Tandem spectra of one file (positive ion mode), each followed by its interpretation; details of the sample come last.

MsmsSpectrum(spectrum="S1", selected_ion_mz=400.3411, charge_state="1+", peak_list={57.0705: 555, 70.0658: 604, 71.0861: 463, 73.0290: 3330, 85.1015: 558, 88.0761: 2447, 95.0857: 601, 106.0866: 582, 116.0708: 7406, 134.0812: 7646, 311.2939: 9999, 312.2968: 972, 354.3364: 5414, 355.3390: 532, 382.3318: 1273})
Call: Ion formula C23H46NO4+; adduct and structure open. Confidence 1.00. Retention time: 44.9 min.
Annotated peaks: 382.3318 C23H44NO3+ (loss of H2O); 134.0812 C5H12NO3+; 116.0708 C5H10NO2+; 106.0866 C4H12NO2+; 95.0857 C7H11+; 88.0761 C4H10NO+; 85.1015 C6H13+; 73.0290 C3H5O2+; 71.0861 C5H11+; 70.0658 C4H8N+; 57.0705 C4H9+

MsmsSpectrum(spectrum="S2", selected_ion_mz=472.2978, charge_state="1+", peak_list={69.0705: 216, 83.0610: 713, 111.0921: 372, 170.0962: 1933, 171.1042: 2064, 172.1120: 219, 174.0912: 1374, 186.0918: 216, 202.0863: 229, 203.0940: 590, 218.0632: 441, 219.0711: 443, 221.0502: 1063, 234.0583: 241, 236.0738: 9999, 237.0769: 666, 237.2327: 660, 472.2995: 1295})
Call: Best ion formula, uncertain: C27H42N3O2S+. Retention time: 44.9 min.

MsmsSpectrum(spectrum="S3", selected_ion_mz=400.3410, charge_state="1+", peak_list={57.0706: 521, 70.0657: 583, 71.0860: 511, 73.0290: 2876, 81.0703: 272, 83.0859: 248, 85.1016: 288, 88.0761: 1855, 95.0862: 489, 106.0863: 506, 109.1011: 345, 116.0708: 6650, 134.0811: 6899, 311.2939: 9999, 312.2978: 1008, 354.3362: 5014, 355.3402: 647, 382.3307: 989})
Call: Ion formula C23H46NO4+; adduct and structure open. Confidence 1.00. Retention time: 44.9 min.
Annotated peaks: 134.0811 C5H12NO3+; 116.0708 C5H10NO2+; 106.0863 C4H12NO2+; 95.0862 C7H11+; 88.0761 C4H10NO+; 73.0290 C3H5O2+; 71.0860 C5H11+; 70.0657 C4H8N+; 57.0706 C4H9+

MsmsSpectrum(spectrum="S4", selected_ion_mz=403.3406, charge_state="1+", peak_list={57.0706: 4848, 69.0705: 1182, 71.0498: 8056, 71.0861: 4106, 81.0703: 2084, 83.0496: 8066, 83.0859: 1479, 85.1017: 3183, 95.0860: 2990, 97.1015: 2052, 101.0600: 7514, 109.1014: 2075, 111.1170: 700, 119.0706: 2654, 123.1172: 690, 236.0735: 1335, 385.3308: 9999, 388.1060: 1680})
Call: C23H47O5+; most likely C23H46O5 as [M+H]+. No structure assigned. Confidence 0.99. Retention time: 44.9 min.
Annotated peaks: 123.1172 C9H15+; 119.0706 C5H11O3+; 111.1170 C8H15+; 109.1014 C8H13+; 101.0600 C5H9O2+; 97.1015 C7H13+; 95.0860 C7H11+; 85.1017 C6H13+; 83.0859 C6H11+; 83.0496 C5H7O+; 81.0703 C6H9+; 71.0861 C5H11+; 71.0498 C4H7O+; 69.0705 C5H9+; 57.0706 C4H9+
Possible structures for C23H46O5 [M+H]+ (probability): [3-hydroxy-2,2-bis(hydroxymethyl)propyl] octadecanoate, CCCCCCCCCCCCCCCCCC(=O)OCC(CO)(CO)CO: 0.30; CC(CCC(C(=O)OCC(CO)(CO)CO)C(C)CC(C)(C)C)CC(C)(C)C: 0.08; none of these: 0.62

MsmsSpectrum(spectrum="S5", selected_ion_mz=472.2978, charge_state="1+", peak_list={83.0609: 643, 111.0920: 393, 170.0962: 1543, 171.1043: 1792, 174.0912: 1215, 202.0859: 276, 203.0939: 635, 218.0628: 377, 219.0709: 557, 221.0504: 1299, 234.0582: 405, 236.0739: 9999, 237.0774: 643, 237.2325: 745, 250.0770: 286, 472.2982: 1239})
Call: Best ion formula, uncertain: C27H42N3O2S+. Confidence 0.57. Retention time: 44.8 min.
Annotated peaks: 472.2982 precursor; 237.2325 C15H29N2+; 236.0739 C12H14NO2S+; 234.0582 C12H12NO2S+; 221.0504 C11H11NO2S+•; 170.0962 C12H12N+; 83.0609 C4H7N2+
Possible structures for C27H41N3O2S [M+H]+ (probability): CN(C)c1cccc2c(S(=O)(=O)NN=C3CCCCCCCCCCCCCC3)cccc12 (in silico): 0.10; none of these: 0.90

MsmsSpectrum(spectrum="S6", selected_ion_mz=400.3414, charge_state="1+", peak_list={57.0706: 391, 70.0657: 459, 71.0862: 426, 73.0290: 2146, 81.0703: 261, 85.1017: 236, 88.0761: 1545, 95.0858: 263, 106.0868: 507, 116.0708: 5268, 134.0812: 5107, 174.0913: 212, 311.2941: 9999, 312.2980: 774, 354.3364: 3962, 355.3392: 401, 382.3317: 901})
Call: Ion formula C23H46NO4+; adduct and structure open. Confidence 1.00. Retention time: 44.9 min.
Annotated peaks: 382.3317 C23H44NO3+ (loss of H2O); 134.0812 C5H12NO3+; 116.0708 C5H10NO2+; 106.0868 C4H12NO2+; 88.0761 C4H10NO+; 73.0290 C3H5O2+; 71.0862 C5H11+; 70.0657 C4H8N+

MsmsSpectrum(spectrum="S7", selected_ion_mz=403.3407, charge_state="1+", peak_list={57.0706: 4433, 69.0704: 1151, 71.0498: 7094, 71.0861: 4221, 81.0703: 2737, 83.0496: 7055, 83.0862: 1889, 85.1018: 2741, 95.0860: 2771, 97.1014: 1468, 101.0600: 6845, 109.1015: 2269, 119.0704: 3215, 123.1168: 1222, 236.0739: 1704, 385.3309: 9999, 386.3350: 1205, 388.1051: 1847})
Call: C23H47O5+; most likely C23H46O5 as [M+H]+. No structure assigned. Confidence 0.99. Retention time: 44.9 min.
Annotated peaks: 123.1168 C9H15+; 119.0704 C5H11O3+; 109.1015 C8H13+; 101.0600 C5H9O2+; 97.1014 C7H13+; 95.0860 C7H11+; 85.1018 C6H13+; 83.0862 C6H11+; 83.0496 C5H7O+; 81.0703 C6H9+; 71.0861 C5H11+; 71.0498 C4H7O+; 69.0704 C5H9+; 57.0706 C4H9+
Possible structures for C23H46O5 [M+H]+ (probability): [3-hydroxy-2,2-bis(hydroxymethyl)propyl] octadecanoate, CCCCCCCCCCCCCCCCCC(=O)OCC(CO)(CO)CO: 0.30; CC(CCC(C(=O)OCC(CO)(CO)CO)C(C)CC(C)(C)C)CC(C)(C)C: 0.08; none of these: 0.62

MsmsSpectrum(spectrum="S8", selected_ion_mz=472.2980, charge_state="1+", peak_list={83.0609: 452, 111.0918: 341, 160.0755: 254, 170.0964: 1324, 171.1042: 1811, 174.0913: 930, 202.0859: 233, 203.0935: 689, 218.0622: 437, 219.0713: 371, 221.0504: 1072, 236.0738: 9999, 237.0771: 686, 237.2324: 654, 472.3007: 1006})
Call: Best ion formula, uncertain: C27H42N3O2S+. Retention time: 44.9 min.

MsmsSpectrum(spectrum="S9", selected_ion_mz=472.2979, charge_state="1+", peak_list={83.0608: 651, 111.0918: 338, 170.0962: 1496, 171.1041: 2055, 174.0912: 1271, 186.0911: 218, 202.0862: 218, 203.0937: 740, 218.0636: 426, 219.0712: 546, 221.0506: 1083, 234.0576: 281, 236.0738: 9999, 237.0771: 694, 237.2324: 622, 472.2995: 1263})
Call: Best ion formula, uncertain: C27H42N3O2S+. Retention time: 44.9 min.

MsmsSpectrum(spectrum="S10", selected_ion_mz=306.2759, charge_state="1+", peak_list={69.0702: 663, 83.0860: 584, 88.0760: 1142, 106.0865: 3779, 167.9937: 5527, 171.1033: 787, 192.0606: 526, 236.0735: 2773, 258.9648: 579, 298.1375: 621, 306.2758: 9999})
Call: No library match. No formula scored well. Low-mass fragments fit 106.0865 C4H12NO2+, 88.0760 C4H10NO+, 83.0860 C6H11+, 69.0702 C5H9+. Retention time: 44.9 min.

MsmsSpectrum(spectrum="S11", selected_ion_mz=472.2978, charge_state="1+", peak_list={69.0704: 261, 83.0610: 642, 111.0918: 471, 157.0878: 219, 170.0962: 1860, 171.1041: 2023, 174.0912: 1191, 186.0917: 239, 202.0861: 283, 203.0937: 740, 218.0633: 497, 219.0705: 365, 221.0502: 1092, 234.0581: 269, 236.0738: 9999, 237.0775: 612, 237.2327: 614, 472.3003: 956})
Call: Best ion formula, uncertain: C27H42N3O2S+. Retention time: 44.8 min.

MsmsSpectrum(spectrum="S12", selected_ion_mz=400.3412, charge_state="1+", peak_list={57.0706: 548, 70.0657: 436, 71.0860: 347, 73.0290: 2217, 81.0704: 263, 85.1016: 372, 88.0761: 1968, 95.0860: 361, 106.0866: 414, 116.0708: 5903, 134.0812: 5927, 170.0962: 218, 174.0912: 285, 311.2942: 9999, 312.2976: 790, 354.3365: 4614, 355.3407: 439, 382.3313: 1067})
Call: Ion formula C23H46NO4+; adduct and structure open. Confidence 1.00. Retention time: 44.9 min.
Annotated peaks: 134.0812 C5H12NO3+; 116.0708 C5H10NO2+; 106.0866 C4H12NO2+; 88.0761 C4H10NO+; 73.0290 C3H5O2+; 70.0657 C4H8N+; 57.0706 C4H9+

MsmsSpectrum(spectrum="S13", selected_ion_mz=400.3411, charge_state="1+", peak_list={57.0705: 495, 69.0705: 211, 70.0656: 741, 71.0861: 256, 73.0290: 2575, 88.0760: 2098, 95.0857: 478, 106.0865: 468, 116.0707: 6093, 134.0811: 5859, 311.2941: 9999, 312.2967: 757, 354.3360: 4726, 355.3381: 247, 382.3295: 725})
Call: Ion formula C23H46NO4+; adduct and structure open. Likely class: Fatty Acyls. Confidence 1.00. Retention time: 44.9 min.
Annotated peaks: 134.0811 C5H12NO3+; 116.0707 C5H10NO2+; 106.0865 C4H12NO2+; 95.0857 C7H11+; 88.0760 C4H10NO+; 73.0290 C3H5O2+; 70.0656 C4H8N+; 57.0705 C4H9+

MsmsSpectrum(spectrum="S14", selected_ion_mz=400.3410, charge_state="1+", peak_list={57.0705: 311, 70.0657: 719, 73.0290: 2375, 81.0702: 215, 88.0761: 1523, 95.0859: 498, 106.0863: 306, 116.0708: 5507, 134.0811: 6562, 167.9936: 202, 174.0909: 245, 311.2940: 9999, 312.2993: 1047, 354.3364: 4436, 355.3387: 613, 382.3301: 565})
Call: Ion formula C23H46NO4+; adduct and structure open. Likely class: Fatty Acyls. Confidence 1.00. Retention time: 44.9 min.
Annotated peaks: 134.0811 C5H12NO3+; 116.0708 C5H10NO2+; 95.0859 C7H11+; 88.0761 C4H10NO+; 73.0290 C3H5O2+; 70.0657 C4H8N+

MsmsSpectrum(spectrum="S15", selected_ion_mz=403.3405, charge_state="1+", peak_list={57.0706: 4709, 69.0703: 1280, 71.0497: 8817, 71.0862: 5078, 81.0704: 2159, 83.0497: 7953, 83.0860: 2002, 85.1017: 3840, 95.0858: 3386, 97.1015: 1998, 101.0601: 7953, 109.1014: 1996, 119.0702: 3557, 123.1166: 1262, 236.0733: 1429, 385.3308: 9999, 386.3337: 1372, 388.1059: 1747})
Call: C23H47O5+; most likely C23H46O5 as [M+H]+. No structure assigned. Confidence 0.99. Retention time: 44.9 min.
Annotated peaks: 123.1166 C9H15+; 119.0702 C5H11O3+; 109.1014 C8H13+; 101.0601 C5H9O2+; 97.1015 C7H13+; 95.0858 C7H11+; 85.1017 C6H13+; 83.0860 C6H11+; 83.0497 C5H7O+; 81.0704 C6H9+; 71.0862 C5H11+; 71.0497 C4H7O+; 69.0703 C5H9+; 57.0706 C4H9+
Possible structures for C23H46O5 [M+H]+ (probability): [3-hydroxy-2,2-bis(hydroxymethyl)propyl] octadecanoate, CCCCCCCCCCCCCCCCCC(=O)OCC(CO)(CO)CO: 0.30; CC(CCC(C(=O)OCC(CO)(CO)CO)C(C)CC(C)(C)C)CC(C)(C)C: 0.08; none of these: 0.62

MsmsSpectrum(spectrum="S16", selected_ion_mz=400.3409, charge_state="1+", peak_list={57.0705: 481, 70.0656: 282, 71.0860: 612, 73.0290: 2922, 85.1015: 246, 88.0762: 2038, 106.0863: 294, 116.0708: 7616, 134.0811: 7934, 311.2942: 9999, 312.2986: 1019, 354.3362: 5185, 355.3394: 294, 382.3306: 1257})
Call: Ion formula C23H46NO4+; adduct and structure open. Confidence 1.00. Retention time: 44.8 min.
Annotated peaks: 134.0811 C5H12NO3+; 116.0708 C5H10NO2+; 88.0762 C4H10NO+; 73.0290 C3H5O2+; 71.0860 C5H11+; 57.0705 C4H9+

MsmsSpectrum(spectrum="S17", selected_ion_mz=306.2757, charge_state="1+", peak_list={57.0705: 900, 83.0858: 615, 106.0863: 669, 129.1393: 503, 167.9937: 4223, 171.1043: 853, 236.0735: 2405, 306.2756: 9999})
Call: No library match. No formula scored well. Low-mass fragments fit 129.1393 C7H17N2+, 106.0863 C4H12NO2+, 83.0858 C6H11+, 57.0705 C4H9+. Retention time: 44.9 min.

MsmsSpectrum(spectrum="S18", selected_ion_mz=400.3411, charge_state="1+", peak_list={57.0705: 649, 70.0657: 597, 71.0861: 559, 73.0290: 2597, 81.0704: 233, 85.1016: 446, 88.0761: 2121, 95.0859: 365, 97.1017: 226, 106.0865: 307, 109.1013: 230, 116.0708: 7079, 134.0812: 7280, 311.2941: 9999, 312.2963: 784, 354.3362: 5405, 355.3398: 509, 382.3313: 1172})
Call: Ion formula C23H46NO4+; adduct and structure open. Confidence 1.00. Retention time: 44.9 min.
Annotated peaks: 134.0812 C5H12NO3+; 116.0708 C5H10NO2+; 88.0761 C4H10NO+; 85.1016 C6H13+; 73.0290 C3H5O2+; 71.0861 C5H11+; 70.0657 C4H8N+; 57.0705 C4H9+

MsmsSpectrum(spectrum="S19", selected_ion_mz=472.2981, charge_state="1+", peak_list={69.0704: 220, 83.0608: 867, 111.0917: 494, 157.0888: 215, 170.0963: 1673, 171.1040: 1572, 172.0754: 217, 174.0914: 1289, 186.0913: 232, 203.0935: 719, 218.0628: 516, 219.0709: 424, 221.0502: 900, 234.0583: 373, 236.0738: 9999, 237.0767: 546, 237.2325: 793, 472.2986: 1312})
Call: Best ion formula, uncertain: C27H42N3O2S+. Retention time: 44.9 min.

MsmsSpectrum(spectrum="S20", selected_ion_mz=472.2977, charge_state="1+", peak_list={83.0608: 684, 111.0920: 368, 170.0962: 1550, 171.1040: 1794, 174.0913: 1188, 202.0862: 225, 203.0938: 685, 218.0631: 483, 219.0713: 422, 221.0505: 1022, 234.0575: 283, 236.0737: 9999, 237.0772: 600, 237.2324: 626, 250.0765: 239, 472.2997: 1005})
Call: Best ion formula, uncertain: C27H42N3O2S+. Retention time: 44.9 min.

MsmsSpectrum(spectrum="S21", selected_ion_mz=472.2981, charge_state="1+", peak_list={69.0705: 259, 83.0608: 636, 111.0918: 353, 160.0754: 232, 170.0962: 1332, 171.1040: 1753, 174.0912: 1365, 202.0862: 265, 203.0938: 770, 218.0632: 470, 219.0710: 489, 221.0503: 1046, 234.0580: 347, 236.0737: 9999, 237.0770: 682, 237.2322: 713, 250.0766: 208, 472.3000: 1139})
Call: Best ion formula, uncertain: C27H42N3O2S+. Retention time: 44.9 min.

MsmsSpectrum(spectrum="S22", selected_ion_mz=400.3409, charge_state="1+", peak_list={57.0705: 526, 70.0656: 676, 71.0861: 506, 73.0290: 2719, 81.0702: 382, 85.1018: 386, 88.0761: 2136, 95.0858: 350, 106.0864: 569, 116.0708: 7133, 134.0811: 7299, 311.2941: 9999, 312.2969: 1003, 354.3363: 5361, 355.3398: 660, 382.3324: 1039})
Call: Ion formula C23H46NO4+; adduct and structure open. Confidence 1.00. Retention time: 44.9 min.
Annotated peaks: 382.3324 C23H44NO3+ (loss of H2O); 134.0811 C5H12NO3+; 116.0708 C5H10NO2+; 106.0864 C4H12NO2+; 88.0761 C4H10NO+; 73.0290 C3H5O2+; 71.0861 C5H11+; 70.0656 C4H8N+; 57.0705 C4H9+

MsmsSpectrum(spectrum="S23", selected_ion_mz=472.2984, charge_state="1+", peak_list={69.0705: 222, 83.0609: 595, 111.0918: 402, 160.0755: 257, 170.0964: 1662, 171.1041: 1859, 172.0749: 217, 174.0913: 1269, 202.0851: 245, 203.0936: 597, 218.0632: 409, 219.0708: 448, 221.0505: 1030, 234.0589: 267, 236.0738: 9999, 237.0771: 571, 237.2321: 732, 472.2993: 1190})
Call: Best ion formula, uncertain: C27H42N3O2S+. Retention time: 45.0 min.

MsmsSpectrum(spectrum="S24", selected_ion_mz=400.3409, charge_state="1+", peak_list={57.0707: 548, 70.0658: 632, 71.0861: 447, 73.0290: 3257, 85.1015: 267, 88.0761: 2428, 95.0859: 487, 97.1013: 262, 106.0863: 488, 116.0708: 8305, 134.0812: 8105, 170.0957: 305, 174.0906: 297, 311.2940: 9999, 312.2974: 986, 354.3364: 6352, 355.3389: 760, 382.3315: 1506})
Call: Ion formula C23H46NO4+; adduct and structure open. Confidence 1.00. Retention time: 44.8 min.
Annotated peaks: 382.3315 C23H44NO3+ (loss of H2O); 134.0812 C5H12NO3+; 116.0708 C5H10NO2+; 106.0863 C4H12NO2+; 95.0859 C7H11+; 88.0761 C4H10NO+; 73.0290 C3H5O2+; 71.0861 C5H11+; 70.0658 C4H8N+; 57.0707 C4H9+

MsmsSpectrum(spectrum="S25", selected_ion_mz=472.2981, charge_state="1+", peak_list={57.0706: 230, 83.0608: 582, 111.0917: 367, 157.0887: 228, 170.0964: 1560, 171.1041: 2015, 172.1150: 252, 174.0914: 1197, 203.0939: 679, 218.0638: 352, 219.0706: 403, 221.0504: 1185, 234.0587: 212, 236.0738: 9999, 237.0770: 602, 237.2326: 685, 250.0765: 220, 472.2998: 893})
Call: Best ion formula, uncertain: C27H42N3O2S+. Retention time: 44.9 min.

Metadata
Source given for the study: environmental samples
Run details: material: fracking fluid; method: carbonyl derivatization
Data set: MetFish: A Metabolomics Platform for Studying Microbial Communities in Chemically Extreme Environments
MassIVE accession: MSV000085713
